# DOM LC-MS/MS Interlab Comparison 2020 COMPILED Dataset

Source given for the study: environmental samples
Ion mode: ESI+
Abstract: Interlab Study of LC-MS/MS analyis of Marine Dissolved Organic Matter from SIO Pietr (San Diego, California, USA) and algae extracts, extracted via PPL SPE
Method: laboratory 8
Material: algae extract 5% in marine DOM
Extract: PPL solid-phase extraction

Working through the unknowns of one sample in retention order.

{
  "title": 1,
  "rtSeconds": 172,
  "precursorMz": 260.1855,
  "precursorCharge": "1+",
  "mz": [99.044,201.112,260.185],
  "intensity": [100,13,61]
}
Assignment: Losses from the precursor: C3H9N to 201.112. Candidate ion formulas, none certain: C13H26NO4+ 0.85. Under C13H26NO4+: fragment formulas: 201.112 C10H17O4+, 99.044 C5H7O2+. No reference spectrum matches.

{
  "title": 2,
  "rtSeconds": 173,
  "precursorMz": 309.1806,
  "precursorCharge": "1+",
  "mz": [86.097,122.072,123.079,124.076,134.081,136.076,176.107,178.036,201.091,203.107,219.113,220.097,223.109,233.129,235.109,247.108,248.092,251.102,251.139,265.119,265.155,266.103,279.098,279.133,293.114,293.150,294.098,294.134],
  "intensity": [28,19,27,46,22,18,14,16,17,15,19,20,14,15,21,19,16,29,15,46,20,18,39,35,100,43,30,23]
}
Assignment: Likely formula C16H24N2O4 ([M+H]+, ion C16H25N2O4+). Likely class: Carboxylic acids and derivatives. A better scan would help confirm this. Estimated probability 0.93.
Candidates for C16H24N2O4 [M+H]+, with the chance of each: COC(=O)C(Cc1ccc(O)cc1)NC(=O)C(N)CC(C)C 16%; other 84%

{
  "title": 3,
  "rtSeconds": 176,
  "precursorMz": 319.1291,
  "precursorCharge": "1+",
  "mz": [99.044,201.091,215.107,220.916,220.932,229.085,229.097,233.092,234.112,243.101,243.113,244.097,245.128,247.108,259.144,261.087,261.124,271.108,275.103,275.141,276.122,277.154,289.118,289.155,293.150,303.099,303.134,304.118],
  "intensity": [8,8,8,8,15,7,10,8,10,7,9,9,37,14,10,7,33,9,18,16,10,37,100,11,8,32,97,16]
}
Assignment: Losses from the precursor: CO2 to 275.141, C2H2O3 to 245.128. Best ion formula, uncertain: C16H19N2O5+. A better scan would help confirm this.

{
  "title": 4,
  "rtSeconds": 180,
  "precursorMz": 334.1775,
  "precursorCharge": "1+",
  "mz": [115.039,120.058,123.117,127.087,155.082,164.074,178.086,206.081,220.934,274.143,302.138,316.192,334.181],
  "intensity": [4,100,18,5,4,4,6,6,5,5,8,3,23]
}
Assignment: By mass alone: 123.117 C9H15+. Candidate ion formulas, none certain: C15H29NO5P+ 0.52. The first would be C15H28NO5P as [M+H]+. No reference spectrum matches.

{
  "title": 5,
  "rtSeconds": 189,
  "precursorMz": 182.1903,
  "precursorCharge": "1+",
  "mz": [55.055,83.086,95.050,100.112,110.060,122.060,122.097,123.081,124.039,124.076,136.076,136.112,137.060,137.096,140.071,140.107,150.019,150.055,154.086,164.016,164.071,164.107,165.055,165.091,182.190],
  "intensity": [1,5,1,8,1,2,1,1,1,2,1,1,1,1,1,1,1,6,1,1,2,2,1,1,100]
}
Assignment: The ion is C12H24N+.

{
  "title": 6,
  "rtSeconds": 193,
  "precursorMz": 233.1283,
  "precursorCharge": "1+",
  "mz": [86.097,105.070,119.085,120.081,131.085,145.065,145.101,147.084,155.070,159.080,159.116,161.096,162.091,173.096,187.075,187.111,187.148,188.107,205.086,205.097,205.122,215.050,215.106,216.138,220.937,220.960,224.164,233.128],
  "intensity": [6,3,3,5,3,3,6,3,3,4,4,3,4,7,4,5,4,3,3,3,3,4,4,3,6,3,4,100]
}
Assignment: Losses from the precursor: C2H4 to 205.097, CH3NO to 188.107. The ion is C13H17N2O2+. A better scan would help confirm this. Estimated probability 0.98.

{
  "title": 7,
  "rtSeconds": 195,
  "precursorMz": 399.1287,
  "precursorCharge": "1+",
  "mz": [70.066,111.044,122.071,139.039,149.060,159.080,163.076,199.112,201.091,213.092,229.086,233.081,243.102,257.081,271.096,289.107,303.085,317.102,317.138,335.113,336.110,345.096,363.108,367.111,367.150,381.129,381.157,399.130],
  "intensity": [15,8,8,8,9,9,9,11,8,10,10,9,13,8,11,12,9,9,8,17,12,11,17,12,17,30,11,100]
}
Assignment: Losses from the precursor: 2 H2O to 363.108, CH2O2 + H2O to 335.113. By mass alone: 159.080 C11H11O+, 139.039 C7H7O3+, 122.071 C6H8N3+, 111.044 C6H7O2+. No formula scored well. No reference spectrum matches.

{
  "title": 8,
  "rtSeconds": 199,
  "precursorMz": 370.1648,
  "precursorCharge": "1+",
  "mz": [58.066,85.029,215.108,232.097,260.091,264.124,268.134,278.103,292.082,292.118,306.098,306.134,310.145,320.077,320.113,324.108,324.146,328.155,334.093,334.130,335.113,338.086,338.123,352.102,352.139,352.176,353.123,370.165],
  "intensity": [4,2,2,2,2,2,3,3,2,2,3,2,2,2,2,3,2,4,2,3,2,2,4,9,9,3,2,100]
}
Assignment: Losses from the precursor: C2H2O to 328.155, C2H4O2 to 310.145, C6H6 to 292.118. By mass alone: 85.029 C4H5O2+. No formula scored well. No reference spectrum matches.

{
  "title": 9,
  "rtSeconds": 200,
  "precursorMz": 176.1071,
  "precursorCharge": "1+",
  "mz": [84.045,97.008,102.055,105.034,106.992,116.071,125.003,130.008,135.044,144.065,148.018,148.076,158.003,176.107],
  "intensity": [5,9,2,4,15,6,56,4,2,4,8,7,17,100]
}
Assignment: Losses from the precursor: C2H4 to 148.076. The ion is C11H14NO+. A better scan would help confirm this.

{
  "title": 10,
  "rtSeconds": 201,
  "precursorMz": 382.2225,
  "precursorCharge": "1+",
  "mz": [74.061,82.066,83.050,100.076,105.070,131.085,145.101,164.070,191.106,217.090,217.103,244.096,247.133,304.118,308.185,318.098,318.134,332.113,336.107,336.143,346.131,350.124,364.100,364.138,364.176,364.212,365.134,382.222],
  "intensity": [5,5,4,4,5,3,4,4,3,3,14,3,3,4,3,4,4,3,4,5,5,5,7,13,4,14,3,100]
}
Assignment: Losses from the precursor: H2O to 364.212. Main product ions: 364.212 C20H30NO5+, 82.066 C5H8N+, 74.061 C3H8NO+. Likely formula C20H31NO6 ([M+H]+, ion C20H32NO6+).

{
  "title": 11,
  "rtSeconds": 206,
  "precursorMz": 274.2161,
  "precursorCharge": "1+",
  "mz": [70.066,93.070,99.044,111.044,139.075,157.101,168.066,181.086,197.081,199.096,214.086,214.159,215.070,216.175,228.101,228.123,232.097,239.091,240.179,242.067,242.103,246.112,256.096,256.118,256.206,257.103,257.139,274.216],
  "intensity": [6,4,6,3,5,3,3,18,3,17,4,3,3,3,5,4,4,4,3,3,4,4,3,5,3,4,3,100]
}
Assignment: Losses from the precursor: H2O to 256.206. By mass alone: 93.070 C7H9+, 70.066 C4H8N+. Commonly read as 70.066 (proline immonium), though other structures fit. No formula scored well. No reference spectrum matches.

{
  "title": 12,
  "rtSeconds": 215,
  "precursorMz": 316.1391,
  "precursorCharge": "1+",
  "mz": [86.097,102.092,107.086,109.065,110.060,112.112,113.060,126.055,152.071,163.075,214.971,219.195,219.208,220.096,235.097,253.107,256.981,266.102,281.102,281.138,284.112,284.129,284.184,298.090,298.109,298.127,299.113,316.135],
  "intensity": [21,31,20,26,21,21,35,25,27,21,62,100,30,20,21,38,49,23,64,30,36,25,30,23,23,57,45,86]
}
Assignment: Losses from the precursor: NH3 to 299.113, CH4O to 284.112, H2O + NH3 to 281.102, C8H13NO5 to 113.060. The ion is C14H22NO7+. A better scan would help confirm this. Estimated probability 0.97.

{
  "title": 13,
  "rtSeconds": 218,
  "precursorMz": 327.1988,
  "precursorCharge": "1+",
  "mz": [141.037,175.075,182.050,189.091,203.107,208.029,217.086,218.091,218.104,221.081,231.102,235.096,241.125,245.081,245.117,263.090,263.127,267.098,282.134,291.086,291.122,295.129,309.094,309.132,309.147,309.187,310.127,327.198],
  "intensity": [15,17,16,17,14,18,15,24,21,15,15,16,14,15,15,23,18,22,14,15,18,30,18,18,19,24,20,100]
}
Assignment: The ion is C18H31O3S+. A better scan would help confirm this. Some main peaks are unassigned, so the spectrum may be mixed.

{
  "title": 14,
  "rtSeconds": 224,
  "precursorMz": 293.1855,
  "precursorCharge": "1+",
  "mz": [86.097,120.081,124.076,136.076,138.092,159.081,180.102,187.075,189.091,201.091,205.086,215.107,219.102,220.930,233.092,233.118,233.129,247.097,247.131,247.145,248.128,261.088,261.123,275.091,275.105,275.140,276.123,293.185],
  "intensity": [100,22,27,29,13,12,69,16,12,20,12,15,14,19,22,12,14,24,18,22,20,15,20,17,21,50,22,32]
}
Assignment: Losses from the precursor: C2H7N to 248.128, C2H6O to 247.145. Assigned ions: 247.145 C14H19N2O2+, 180.102 C10H14NO2+, 136.076 C8H10NO+, 124.076 C7H10NO+, 120.081 C8H10N+, 86.097 C5H12N+. [M+H]+ of C16H24N2O3; a weak lead is COC(=O)C(Cc1ccccc1)NC(=O)C(N)CC(C)C or something close to it. Estimated probability 0.50.
Candidates for C16H24N2O3 [M+H]+, with the chance of each: COC(=O)C(Cc1ccccc1)NC(=O)C(N)CC(C)C 16%; other 84%

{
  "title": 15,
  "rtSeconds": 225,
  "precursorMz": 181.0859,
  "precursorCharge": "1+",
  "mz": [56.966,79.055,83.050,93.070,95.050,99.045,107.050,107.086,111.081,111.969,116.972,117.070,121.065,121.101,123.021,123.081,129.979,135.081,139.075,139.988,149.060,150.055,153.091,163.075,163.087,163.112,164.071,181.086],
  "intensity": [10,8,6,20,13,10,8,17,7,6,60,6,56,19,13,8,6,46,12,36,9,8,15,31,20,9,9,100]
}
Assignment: Losses from the precursor: H2O to 163.075, CH2O2 to 135.081, C2H4O2 to 121.065, C2H2O3 to 107.086. Likely formula C10H12O3 ([M+H]+, ion C10H13O3+). Estimated probability 0.70.

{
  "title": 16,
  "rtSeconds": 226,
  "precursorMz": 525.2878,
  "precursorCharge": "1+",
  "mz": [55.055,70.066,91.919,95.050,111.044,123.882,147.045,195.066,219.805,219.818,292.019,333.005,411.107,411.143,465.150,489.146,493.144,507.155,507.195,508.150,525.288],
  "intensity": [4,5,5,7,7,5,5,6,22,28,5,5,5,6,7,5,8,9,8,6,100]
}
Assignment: By mass alone: 111.044 C6H7O2+, 95.050 C6H7O+. No formula scored well. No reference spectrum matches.

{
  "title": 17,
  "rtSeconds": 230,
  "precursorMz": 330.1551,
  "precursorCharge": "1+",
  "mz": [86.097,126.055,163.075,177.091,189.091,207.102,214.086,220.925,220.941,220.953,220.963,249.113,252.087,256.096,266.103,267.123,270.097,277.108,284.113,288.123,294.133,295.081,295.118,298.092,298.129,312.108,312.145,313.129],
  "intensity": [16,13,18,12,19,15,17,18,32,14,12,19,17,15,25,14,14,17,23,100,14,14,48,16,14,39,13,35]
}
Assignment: Losses from the precursor: NH3 to 313.129, CH4O to 298.129, H2O + NH3 to 295.118, C2H6O to 284.113. By mass alone: 126.055 C6H8NO2+, 86.097 C5H12N+. Commonly read as 86.097 (leucine or isoleucine immonium), though other structures fit. No formula scored well. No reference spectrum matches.

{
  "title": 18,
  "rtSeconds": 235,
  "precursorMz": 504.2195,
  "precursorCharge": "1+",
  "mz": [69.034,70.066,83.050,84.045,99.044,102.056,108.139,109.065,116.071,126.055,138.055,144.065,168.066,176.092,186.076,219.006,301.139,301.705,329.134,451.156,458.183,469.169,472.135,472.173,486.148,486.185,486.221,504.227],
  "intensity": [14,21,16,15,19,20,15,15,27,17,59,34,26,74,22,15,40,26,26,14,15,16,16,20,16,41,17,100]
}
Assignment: By mass alone: 168.066 C8H10NO3+, 144.065 C6H10NO3+, 138.055 C7H8NO2+, 116.071 C5H10NO2+, 102.056 C4H8NO2+. No formula scored well. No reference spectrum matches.

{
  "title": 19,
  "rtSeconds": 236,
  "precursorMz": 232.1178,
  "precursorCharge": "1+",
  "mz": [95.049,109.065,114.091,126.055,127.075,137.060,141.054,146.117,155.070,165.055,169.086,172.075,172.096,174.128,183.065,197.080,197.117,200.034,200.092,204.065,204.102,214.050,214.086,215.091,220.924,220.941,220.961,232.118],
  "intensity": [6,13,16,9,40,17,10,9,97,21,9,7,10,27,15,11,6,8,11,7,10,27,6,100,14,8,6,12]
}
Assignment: Losses from the precursor: NH3 to 215.091, CH4O to 200.092, H2O + NH3 to 197.080, C2H4O2 to 172.096. Likely formula C10H14O5 ([M+NH4]+, ion C10H18NO5+). Estimated probability 0.85.
